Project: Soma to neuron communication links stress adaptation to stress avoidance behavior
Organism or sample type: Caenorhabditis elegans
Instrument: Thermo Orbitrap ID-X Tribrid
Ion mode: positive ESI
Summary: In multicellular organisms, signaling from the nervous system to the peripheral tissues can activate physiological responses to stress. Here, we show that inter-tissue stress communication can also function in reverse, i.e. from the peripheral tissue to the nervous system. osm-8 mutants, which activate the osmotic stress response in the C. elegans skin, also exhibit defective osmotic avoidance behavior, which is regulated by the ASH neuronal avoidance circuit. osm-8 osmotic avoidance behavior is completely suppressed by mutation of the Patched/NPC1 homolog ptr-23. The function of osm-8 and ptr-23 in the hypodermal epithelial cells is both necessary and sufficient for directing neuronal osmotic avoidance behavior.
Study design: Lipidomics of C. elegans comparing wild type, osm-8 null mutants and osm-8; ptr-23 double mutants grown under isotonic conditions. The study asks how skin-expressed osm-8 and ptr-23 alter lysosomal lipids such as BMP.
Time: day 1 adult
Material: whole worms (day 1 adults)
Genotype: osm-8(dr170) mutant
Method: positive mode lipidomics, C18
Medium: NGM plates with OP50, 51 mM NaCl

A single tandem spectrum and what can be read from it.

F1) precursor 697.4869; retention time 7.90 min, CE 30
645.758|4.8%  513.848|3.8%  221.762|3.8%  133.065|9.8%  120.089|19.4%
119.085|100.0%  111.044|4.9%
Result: Ranked ion formulas (unconfirmed): C39H69O10+, score 0.12. Low-mass fragments fit 119.085 C9H11+.
